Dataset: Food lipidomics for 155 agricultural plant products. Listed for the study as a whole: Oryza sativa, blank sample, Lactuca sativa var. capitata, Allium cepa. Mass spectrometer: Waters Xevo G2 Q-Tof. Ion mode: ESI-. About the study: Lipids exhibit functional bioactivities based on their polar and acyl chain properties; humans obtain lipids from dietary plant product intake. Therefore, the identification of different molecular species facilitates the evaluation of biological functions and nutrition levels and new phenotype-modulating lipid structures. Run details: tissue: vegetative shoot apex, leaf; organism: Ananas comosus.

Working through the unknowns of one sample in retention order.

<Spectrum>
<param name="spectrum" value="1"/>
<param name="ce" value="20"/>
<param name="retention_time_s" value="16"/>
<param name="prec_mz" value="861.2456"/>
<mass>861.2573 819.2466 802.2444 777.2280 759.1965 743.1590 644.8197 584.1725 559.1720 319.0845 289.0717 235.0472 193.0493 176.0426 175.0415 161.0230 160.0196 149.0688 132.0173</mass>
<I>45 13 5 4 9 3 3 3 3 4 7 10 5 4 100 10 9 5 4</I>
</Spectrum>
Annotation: Ion C40H45O21-, likely [M-H]- of C40H46O21; structure open.
Chance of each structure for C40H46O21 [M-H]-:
  COc1cc(C=CC(=O)OCC2OC(COC(C)=O)(OC3OC(COC(C)=O)C(OC(C)=O)C(O)C3OC(C)=O)C(OC(=O)C=Cc3ccc(O)c(OC)c3)C2O)ccc1O: 0.30
  COc1cc(C=CC(=O)OCC2OC(COC(C)=O)(OC3OC(COC(C)=O)C(OC(C)=O)C(OC(C)=O)C3O)C(OC(=O)C=Cc3ccc(O)c(OC)c3)C2O)ccc1O: 0.20
  COc1cc(C=CC(=O)OCC2OC(COC(C)=O)(OC3OC(COC(C)=O)C(O)C(OC(C)=O)C3OC(C)=O)C(OC(=O)C=Cc3ccc(O)c(OC)c3)C2O)ccc1O: 0.08
  COc1cc(C=CC(=O)OCC2OC(CO)(OC3OC(COC(C)=O)C(OC(C)=O)C(OC(C)=O)C3OC(C)=O)C(OC(=O)C=Cc3ccc(O)c(OC)c3)C2O)ccc1O: 0.05
  none of these: 0.37
Peaks:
  175.0415 C10H7O3-
  193.0493 C10H9O4-
  235.0472 C8H11O8-
  289.0717 C15H13O6-
  319.0845 C16H15O7-
  861.2573 precursor

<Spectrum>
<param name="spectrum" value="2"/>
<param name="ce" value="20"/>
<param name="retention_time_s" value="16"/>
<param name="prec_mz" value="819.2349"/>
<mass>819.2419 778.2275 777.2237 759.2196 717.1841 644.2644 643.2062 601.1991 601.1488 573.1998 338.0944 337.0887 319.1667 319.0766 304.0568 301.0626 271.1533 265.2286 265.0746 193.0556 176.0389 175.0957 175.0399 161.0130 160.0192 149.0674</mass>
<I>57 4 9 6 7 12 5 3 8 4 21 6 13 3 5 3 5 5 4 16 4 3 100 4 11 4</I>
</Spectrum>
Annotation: Best ion formula, uncertain: C38H43O20-.
Peaks:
  175.0399 C10H7O3-
  271.1533 C14H23O5-
  337.0887 C23H13O3-
  643.2062 C32H35O14-
  759.2196 C36H39O18- loss of C2H4O2
  777.2237 C36H41O19- loss of C2H2O
  819.2419 precursor

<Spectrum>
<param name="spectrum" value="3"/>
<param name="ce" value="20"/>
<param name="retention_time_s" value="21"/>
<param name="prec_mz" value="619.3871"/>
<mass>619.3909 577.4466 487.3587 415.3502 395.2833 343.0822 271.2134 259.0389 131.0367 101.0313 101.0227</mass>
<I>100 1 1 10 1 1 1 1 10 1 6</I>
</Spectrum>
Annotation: Best ion formula, uncertain: C35H55O9-. This scan alone may not settle the call.

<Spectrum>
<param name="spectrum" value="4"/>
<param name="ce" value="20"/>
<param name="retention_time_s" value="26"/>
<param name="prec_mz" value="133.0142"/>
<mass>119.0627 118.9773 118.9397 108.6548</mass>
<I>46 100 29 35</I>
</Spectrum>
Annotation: Best ion formula, uncertain: C4H5O5-. Some main peaks are unassigned, so the spectrum may be mixed.

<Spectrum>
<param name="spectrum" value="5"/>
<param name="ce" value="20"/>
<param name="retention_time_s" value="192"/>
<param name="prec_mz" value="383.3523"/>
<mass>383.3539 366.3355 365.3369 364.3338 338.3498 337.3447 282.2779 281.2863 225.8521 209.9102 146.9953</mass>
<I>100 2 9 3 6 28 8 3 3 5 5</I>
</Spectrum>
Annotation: Best ion formula, uncertain: C24H47O3-. This scan alone may not settle the call.

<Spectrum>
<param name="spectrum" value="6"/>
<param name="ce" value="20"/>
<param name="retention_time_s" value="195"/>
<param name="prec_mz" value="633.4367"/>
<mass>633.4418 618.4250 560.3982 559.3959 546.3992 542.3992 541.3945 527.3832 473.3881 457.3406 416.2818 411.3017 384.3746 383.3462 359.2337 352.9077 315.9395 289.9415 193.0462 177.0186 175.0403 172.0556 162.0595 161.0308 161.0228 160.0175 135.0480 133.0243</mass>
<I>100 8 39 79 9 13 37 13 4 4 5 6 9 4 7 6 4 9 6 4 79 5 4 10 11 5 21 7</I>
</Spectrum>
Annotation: Best ion formula, uncertain: C37H61O8-. This scan alone may not settle the call.
Peaks:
  175.0403 C10H7O3-
  177.0186 C9H5O4-
  473.3881 C27H53O6-
  541.3945 C34H53O5- loss of C3H8O3
  559.3959 C34H55O6- loss of C3H6O2
  633.4418 precursor

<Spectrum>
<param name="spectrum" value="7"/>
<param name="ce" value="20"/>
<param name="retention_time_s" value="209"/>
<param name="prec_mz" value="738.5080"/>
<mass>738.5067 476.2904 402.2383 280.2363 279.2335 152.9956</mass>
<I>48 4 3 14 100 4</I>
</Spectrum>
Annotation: Ion C41H73NO8P-, likely [M-H]- of C41H74NO8P; structure open.
Peaks:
  152.9956 C3H6O5P-
  279.2335 C18H31O2-
  738.5067 precursor

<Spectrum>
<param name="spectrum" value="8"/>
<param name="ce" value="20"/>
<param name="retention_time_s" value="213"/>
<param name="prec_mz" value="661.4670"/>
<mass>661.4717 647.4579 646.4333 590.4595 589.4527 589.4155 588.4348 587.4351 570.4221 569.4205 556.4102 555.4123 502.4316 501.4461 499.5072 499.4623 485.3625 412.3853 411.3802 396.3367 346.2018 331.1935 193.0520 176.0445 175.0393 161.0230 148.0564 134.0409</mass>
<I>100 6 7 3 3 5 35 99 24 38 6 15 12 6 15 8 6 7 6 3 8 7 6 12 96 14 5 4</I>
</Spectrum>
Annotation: [M-H]- of C39H66O8; a weak lead is COc1cc(C=CC(=O)OCCCCCCCCCCCCCCCCCCCCCCCCCC(=O)OCC(O)CO)ccc1O or something close to it.
Chance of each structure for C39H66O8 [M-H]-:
  COc1cc(C=CC(=O)OCCCCCCCCCCCCCCCCCCCCCCCCCC(=O)OCC(O)CO)ccc1O: 0.63
  none of these: 0.37
Peaks:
  175.0393 C10H7O3-
  193.0520 C10H9O4-
  331.1935 C20H27O4-
  485.3625 C31H49O4-
  501.4461 C37H57-
  569.4205 C36H57O5- loss of C3H8O3
  587.4351 C36H59O6- loss of C3H6O2
  589.4155 C35H57O7- loss of C4H8O
  647.4579 C38H63O8- loss of CH2
  661.4717 precursor

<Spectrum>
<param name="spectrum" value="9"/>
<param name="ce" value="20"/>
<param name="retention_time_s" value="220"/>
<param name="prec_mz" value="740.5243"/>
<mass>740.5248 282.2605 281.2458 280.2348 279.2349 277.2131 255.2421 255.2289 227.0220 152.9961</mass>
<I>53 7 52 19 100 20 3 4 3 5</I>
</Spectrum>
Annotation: Ion C41H75NO8P-, likely [M-H]- of C41H76NO8P; structure open. This scan alone may not settle the call.
Peaks:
  152.9961 C3H6O5P-
  279.2349 C18H31O2-
  740.5248 precursor

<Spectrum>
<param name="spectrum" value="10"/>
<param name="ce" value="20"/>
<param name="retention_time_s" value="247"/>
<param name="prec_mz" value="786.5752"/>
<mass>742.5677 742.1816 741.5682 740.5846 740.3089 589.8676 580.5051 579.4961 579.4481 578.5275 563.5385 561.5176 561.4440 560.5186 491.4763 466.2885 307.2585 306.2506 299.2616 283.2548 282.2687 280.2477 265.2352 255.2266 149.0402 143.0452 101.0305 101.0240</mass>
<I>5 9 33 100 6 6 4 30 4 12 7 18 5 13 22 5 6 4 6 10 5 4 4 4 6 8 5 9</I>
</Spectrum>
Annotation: Best ion formula, uncertain: C43H80NO11-. This scan alone may not settle the call.

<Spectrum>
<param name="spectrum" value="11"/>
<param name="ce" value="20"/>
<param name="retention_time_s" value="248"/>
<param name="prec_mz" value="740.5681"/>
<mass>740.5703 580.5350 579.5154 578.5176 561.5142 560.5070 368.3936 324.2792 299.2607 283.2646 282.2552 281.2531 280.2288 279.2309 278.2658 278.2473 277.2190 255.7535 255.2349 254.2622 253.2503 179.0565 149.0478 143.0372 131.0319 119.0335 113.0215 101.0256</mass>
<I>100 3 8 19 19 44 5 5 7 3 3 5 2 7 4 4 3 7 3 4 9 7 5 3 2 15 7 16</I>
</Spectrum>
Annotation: Ion C42H78NO9-, likely [M-H]- of C42H79NO9; structure open.
Peaks:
  101.0256 C4H5O3-
  179.0565 C6H11O6-
  255.2349 C16H31O2-
  277.2190 C18H29O2-
  278.2473 C18H32NO-
  279.2309 C18H31O2-
  280.2288 C17H30NO2-
  283.2646 C18H35O2-
  299.2607 C18H35O3-
  368.3936 C24H50NO-
  560.5070 C36H66NO3-
  578.5176 C36H68NO4-
  579.5154 C40H67O2-
  580.5350 C36H70NO4-
  740.5703 precursor

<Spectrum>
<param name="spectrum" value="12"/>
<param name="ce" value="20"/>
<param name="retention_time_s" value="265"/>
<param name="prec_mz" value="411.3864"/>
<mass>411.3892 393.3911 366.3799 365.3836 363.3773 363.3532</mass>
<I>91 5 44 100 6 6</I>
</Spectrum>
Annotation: The ion is C26H51O3-. This scan alone may not settle the call.

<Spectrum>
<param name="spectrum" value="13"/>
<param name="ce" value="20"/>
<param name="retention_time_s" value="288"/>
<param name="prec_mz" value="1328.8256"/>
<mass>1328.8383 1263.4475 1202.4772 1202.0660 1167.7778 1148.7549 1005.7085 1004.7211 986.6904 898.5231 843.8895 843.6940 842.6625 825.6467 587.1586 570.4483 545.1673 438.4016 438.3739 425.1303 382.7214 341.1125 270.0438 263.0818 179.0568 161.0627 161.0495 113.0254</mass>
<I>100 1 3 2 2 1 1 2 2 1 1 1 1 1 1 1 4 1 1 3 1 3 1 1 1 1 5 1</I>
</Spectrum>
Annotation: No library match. No confident formula. Losses from the precursor: C6H12O6 to 1148.7549, C12H20O10 to 1004.7211. By mass alone: 113.0254 C5H5O3-. Possible markers: 113.0254 (hexuronic acid or hexose fragment).

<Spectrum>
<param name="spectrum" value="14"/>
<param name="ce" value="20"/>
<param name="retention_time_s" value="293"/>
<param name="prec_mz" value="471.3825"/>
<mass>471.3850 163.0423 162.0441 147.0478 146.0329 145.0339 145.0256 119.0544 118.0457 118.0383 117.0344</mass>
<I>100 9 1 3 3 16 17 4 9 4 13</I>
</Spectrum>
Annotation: The ion is C31H51O3-.

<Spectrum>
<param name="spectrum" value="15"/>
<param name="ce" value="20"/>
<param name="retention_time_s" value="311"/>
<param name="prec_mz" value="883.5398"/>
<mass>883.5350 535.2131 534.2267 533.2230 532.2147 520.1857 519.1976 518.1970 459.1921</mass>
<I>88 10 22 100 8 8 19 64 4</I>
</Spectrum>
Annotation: Best ion formula, uncertain: C55H71N4O6-. Likely class: Tetrapyrroles and derivatives.
Chance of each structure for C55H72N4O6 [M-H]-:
  Pheophytin-b, C=Cc1c(C)c2cc3nc(c4c5[nH]c(cc6nc(cc1[nH]2)C(C=O)=C6CC)c(C)c5C(=O)C4C(=O)OC)C(CCC(=O)OCC=C(C)CCCC(C)CCCC(C)CCCC(C)C)C3C: 0.30
  C=CC1=C(C=O)c2cc3[nH]c(c4c5[nH]c(cc6nc(cc1n2)C(C)=C6CC)c(C)c5C(O)=C4C(=O)OC)C(CCC(=O)OCC=C(C)CCCC(C)CCCC(C)CCCC(C)C)C3C: 0.04
  CC=C1C2=CC3=NC4=C(C5=NC(=CC6=NC(=CC(=N2)C1C)C(C(C)=O)=C6C)C(C)C5CCC(=O)OCC=C(C)CCCC(C)CCCC(C)CCCC(C)C)C(C(=O)OC)C(=O)C4=C3C: 0.04
  none of these: 0.62
Peaks:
  518.1970 C33H28NO5-
  520.1857 C31H26N3O5-
  532.2147 C34H30NO5-
  533.2230 C32H29N4O4-
  535.2131 C34H31O6-
  883.5350 precursor
